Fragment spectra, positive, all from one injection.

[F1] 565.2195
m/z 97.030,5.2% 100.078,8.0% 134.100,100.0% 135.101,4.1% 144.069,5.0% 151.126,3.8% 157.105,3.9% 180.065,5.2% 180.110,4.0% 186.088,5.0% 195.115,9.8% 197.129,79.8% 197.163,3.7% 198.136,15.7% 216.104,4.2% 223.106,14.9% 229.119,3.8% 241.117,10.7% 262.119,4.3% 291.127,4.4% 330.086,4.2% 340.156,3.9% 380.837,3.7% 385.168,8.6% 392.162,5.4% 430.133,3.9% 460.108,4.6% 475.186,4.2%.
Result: Ion formula probably C28H30F5N4O3+. A better scan would help confirm this. It comes off at 2.6 min.
Peak assignments: 97.030 C2H6FO3+; 180.065 C9H10NO3+; 186.088 C7H12N3O3+; 195.115 C7H16FN2O3+; 262.119 C13H16N3O3+

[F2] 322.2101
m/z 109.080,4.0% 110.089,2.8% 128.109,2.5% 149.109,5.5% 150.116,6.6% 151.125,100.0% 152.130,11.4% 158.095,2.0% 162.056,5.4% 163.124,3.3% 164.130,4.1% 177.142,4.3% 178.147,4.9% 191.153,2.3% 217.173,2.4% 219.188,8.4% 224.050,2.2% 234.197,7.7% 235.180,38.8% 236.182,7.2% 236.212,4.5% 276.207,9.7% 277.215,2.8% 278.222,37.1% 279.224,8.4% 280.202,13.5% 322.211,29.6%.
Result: Mass differences fit C2H2O to 280.202, CO2 to 278.222. No formula scored well. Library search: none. It comes off at 2.8 min.

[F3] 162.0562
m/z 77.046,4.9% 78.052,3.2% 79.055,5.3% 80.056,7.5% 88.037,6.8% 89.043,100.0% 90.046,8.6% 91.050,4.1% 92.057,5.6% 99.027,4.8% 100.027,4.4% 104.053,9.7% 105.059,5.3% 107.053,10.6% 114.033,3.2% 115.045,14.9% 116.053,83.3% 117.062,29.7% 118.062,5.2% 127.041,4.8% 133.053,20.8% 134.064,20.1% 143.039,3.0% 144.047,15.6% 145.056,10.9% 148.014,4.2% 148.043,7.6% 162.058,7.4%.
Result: Ion formula probably C6H12NO2S+. The call may need more than this one scan. It comes off at 2.9 min.
Peak assignments: 79.055 C6H7+ (loss of H5NO2S); 89.043 C4H9S+ (loss of C2H3NO2); 99.027 C5H7S+ (loss of CH5NO2); 104.053 C4H10NS+ (loss of C2H2O2); 107.053 C4H11OS+ (loss of C2HNO); 116.053 C5H10NS+ (loss of CH2O2); 134.064 C5H12NOS+ (loss of CO); 144.047 C6H10NOS+ (loss of H2O); 148.043 C5H10NO2S+ (loss of CH2); 162.058 precursor

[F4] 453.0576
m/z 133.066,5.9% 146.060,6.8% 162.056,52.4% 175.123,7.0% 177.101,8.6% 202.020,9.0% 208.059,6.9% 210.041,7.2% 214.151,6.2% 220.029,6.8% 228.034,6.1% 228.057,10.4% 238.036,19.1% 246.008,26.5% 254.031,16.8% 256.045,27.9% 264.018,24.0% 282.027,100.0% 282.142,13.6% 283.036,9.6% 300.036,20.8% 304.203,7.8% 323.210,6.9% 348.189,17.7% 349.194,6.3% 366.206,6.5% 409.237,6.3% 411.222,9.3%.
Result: Ranked ion formulas (unconfirmed): C18H17N2O10S+ (80% of fragment height). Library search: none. It comes off at 2.9 min.

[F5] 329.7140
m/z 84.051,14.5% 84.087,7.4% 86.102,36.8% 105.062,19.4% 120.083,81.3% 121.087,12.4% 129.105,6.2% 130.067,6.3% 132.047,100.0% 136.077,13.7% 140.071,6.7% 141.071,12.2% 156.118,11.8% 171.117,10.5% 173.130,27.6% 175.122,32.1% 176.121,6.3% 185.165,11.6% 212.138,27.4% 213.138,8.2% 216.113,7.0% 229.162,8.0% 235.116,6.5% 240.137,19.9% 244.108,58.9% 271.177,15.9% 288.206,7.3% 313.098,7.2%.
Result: No formula scored well. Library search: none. It comes off at 3.0 min.

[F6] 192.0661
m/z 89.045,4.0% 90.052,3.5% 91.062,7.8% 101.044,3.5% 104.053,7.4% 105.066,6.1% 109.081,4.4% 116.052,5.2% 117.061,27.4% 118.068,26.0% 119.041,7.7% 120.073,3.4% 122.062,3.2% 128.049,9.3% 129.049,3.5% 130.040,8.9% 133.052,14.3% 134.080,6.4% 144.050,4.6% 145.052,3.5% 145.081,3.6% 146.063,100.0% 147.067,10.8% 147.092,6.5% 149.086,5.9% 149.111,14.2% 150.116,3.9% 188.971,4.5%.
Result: Ion C7H14NO3S+, likely [M+H]+ of C7H13NO3S; structure open. Class: Carboxylic acids and derivatives. A better scan would help confirm this. It comes off at 3.0 min.
Ranked candidates for C7H13NO3S [M+H]+: 0.47 N-acetyl-dl-methionine, CSCCC(NC(C)=O)C(=O)O; 0.04 CC(=O)CNC(CCS)C(=O)O; 0.49 not listed
Peak assignments: 104.053 C4H10NS+ (loss of C3H4O3); 118.068 C5H12NS+ (loss of C2H2O3); 146.063 C6H12NOS+ (loss of CH2O2)

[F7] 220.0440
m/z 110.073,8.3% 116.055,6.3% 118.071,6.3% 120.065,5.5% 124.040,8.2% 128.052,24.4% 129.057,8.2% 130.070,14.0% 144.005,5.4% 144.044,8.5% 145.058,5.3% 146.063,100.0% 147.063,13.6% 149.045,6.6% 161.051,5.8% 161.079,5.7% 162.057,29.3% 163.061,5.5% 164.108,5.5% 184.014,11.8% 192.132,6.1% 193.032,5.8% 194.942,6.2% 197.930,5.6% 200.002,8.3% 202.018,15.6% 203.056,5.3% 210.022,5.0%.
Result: By mass alone: 120.065 C4H10NO3+. Ranked ion formulas (unconfirmed): C8H14NO2S2+ (35% of fragment height). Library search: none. It comes off at 3.2 min.

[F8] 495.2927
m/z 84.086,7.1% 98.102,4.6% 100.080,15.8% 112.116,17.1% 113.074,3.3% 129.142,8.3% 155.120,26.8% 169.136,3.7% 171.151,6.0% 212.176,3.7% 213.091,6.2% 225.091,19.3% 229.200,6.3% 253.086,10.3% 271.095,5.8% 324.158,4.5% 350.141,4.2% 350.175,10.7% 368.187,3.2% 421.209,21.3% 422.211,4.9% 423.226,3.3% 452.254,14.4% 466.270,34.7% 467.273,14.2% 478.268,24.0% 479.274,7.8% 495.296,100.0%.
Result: Ion C28H39N4O4+, likely [M+H]+ of C28H38N4O4; structure open. It comes off at 3.2 min.

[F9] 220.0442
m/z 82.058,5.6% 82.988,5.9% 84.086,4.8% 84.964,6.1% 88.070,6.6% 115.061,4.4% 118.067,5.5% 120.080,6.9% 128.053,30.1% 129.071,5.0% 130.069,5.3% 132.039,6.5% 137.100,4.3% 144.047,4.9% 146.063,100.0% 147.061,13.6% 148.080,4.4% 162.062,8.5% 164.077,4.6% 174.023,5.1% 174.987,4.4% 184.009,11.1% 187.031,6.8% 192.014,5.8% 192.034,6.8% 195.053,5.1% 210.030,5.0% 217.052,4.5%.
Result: Ranked ion formulas (unconfirmed): C8H14NO2S2+ (41% of fragment height). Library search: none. It comes off at 3.2 min.

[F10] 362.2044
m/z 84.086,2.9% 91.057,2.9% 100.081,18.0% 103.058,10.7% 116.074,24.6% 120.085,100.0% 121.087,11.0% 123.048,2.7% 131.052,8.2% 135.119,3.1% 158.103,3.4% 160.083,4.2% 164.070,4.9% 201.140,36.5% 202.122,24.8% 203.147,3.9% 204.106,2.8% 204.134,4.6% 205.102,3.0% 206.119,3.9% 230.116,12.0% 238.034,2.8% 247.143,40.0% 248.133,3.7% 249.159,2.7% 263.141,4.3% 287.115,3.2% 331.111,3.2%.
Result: Composition C19H28N3O4+; not identified further. Some main peaks are unassigned, so the spectrum may be mixed. It comes off at 3.3 min.

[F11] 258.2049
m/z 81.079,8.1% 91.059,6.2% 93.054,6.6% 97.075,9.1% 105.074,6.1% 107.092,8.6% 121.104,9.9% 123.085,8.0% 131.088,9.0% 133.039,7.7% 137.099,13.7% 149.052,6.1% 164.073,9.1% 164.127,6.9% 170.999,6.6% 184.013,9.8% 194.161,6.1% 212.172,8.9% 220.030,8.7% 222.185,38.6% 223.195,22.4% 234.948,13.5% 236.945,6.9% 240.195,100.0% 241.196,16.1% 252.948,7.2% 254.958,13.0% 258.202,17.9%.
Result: Ion C14H28NO3+, likely [M+H]+ of C14H27NO3; structure open. It comes off at 3.3 min.
Peak assignments: 93.054 C3H9O3+; 222.185 C14H24NO+ (loss of 2 H2O); 240.195 C14H26NO2+ (loss of H2O)

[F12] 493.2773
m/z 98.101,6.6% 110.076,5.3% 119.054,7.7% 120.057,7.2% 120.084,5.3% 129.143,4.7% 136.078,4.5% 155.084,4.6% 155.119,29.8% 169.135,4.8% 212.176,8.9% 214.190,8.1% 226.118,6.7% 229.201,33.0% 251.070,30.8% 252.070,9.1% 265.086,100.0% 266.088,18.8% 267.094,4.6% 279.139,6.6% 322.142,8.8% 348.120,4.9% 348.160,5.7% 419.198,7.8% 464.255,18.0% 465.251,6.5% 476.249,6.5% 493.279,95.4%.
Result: Tentatively O=C1CC2NCCCNCCCCN(CCCN1)C(=O)C1c3c(cccc32)OC1c1ccc(O)cc1 or a related isomer (C28H36N4O4, [M+H]+). It comes off at 3.4 min.
Ranked candidates for C28H36N4O4 [M+H]+: 0.27 O=C1C2c3cc(ccc3OC2c2ccc(O)cc2)C2CC(O)=NCCCN1CCCCNCCCN2; 0.15 O=C1CC2NCCCNCCCCN(CCCN1)C(=O)C=Cc1ccc(O)c(c1)Oc1ccc2cc1; 0.14 O=C1CC2NCCCNCCCCN(CCCN1)C(=O)C1c3c(cccc32)OC1c1ccc(O)cc1; 0.44 not listed
Peak assignments: 120.057 C6H6N3+; 155.119 C8H15N2O+; 169.135 C9H17N2O+; 212.176 C11H22N3O+; 214.190 C11H24N3O+; 226.118 C10H16N3O3+; 229.201 C11H25N4O+; 251.070 C16H11O3+; 265.086 C17H13O3+; 279.139 C19H19O2+; 348.160 C22H22NO3+; 419.198 C25H27N2O4+ (loss of C3H10N2); 464.255 C27H34N3O4+ (loss of CH3N); 465.251 C26H33N4O4+ (loss of C2H4); 493.279 precursor

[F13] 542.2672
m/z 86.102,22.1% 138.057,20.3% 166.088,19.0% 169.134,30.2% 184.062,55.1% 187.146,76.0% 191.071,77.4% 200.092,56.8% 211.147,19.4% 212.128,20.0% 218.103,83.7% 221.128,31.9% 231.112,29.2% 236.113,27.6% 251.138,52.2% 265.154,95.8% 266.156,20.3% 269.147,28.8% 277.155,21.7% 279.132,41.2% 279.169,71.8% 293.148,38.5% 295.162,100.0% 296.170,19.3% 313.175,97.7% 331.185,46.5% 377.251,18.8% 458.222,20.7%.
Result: Ion C25H40N3O10+, likely [M+H]+ of C25H39N3O10; structure open. It comes off at 3.4 min.
Ranked candidates for C25H39N3O10 [M+H]+: 0.11 CC(C)CC(NC(=O)C(NCC(=O)C(O)C(O)C(O)CO)C(C)O)C(=O)NC(Cc1ccccc1)C(=O)O (in silico); 0.07 CCC(C)C(NC(=O)C(NCC(=O)C(O)C(O)C(O)CO)C(C)O)C(=O)NC(Cc1ccccc1)C(=O)O (in silico); 0.82 not listed
Peak assignments: 169.134 C9H17N2O+; 184.062 C8H10NO4+; 187.146 C9H19N2O2+; 191.071 C11H11O3+; 200.092 C9H14NO4+; 211.147 C16H19+; 212.128 C11H18NO3+; 218.103 C9H16NO5+; 221.128 C12H17N2O2+; 231.112 C13H15N2O2+; 236.113 C9H18NO6+; 251.138 C13H19N2O3+; 265.154 C14H21N2O3+; 277.155 C15H21N2O3+; 279.169 C15H23N2O3+; 296.170 C12H26NO7+; 313.175 C15H25N2O5+; 331.185 C15H27N2O6+; 377.251 C19H37O7+

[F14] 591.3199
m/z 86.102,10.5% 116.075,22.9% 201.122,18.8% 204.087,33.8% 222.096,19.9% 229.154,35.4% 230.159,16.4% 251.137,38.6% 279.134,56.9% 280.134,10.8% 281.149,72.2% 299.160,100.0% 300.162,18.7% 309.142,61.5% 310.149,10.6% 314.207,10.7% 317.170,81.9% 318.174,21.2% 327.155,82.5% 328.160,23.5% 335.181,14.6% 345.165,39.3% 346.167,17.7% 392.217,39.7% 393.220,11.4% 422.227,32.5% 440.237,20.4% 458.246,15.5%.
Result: Ion C26H47N4O11+, likely [M+H]+ of C26H46N4O11; structure open. It comes off at 3.5 min.
Peak assignments: 204.087 C8H14NO5+; 229.154 C11H21N2O3+; 279.134 C14H19N2O4+; 280.134 C18H18NO2+; 281.149 C14H21N2O4+; 299.160 C14H23N2O5+; 310.149 C12H24NO8+; 314.207 C15H28N3O4+; 317.170 C14H25N2O6+; 327.155 C15H23N2O6+; 335.181 C14H27N2O7+

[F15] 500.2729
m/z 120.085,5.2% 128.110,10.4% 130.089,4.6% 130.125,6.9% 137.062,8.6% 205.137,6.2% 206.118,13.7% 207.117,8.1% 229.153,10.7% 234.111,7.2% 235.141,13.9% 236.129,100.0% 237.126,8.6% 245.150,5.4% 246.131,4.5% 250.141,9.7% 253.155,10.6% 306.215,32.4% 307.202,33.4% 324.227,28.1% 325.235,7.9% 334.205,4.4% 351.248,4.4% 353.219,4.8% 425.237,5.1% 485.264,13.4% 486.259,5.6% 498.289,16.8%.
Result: Ion formula probably C27H38N3O6+. It comes off at 3.5 min.
Peak assignments: 206.118 C12H16NO2+; 207.117 C16H15+; 229.153 C11H21N2O3+; 236.129 C13H18NO3+; 245.150 C11H21N2O4+; 253.155 C13H21N2O3+; 307.202 C17H27N2O3+; 324.227 C17H30N3O3+; 486.259 C26H36N3O6+ (loss of CH2)

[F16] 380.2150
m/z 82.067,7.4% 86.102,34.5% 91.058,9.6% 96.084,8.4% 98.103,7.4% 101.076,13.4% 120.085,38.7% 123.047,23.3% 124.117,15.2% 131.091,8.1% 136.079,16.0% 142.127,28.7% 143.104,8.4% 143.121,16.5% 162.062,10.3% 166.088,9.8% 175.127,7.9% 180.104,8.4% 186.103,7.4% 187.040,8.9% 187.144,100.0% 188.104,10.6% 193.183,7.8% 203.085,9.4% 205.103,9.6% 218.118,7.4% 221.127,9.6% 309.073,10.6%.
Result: Composition C19H30N3O5+; not identified further. A better scan would help confirm this. Some main peaks are unassigned, so the spectrum may be mixed. It comes off at 3.5 min.

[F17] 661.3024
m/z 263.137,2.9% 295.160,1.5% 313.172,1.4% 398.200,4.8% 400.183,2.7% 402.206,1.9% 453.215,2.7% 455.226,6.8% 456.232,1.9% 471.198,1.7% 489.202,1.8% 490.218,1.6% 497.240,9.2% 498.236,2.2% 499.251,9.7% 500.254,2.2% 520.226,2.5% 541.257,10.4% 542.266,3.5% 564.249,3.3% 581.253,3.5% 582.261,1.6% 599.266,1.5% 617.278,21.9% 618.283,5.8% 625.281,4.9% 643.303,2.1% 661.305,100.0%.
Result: Ion formula probably C30H46N4NaO11+. Another ion of the same compound would help confirm this. It comes off at 3.6 min.
Peak assignments: 295.160 C10H23N4O6+; 398.200 C16H32NO10+; 542.266 C23H41N3NaO10+; 564.249 C28H38NO11+ (loss of C2H8N3Na); 581.253 C25H40N3NaO11+•; 582.261 C25H41N3NaO11+ (loss of C5H5N); 599.266 C28H40N4NaO9+ (loss of C2H6O2); 617.278 C28H42N4NaO10+ (loss of C2H4O); 661.305 precursor

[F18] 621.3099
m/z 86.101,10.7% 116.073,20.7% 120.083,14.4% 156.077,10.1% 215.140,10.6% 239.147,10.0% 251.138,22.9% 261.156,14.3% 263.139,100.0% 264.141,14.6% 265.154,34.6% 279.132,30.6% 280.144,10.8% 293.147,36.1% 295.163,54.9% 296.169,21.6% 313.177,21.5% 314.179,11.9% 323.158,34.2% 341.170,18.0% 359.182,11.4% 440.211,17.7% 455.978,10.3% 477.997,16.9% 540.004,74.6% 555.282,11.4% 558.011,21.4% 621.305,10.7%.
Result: Ion formula probably C30H45N4O10+. Another ion of the same compound would help confirm this. It comes off at 3.6 min.
Peak assignments: 156.077 C6H10N3O2+; 215.140 C10H19N2O3+; 251.138 C13H19N2O3+; 261.156 C10H21N4O4+; 263.139 C14H19N2O3+; 265.154 C14H21N2O3+; 280.144 C17H18N3O+; 293.147 C10H21N4O6+; 313.177 C15H25N2O5+; 341.170 C16H25N2O6+; 359.182 C16H27N2O7+; 555.282 C29H39N4O7+ (loss of CH6O3)

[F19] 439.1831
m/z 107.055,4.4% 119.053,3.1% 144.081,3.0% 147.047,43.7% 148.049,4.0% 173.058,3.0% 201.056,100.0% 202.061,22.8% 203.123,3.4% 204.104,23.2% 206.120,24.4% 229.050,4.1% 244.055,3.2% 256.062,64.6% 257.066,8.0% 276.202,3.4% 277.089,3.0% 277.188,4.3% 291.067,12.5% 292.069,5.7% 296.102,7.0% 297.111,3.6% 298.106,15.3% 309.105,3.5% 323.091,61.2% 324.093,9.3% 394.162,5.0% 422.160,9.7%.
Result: Ion C24H27N2O6+, likely [M+H]+ of C24H26N2O6; structure open. It comes off at 3.6 min.
Peak assignments: 201.056 C12H9O3+; 229.050 C13H9O4+; 256.062 C14H10NO4+; 291.067 C18H11O4+; 298.106 C17H16NO4+; 323.091 C19H15O5+; 422.160 C24H24NO6+ (loss of NH3)

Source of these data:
Species: Mus musculus
Instrument: maXis 4G
Material: feces
Treatment: vehicle
Time: time point 1
Extract: methanol-water (7:3)
Project: Bile acids gavage experiment
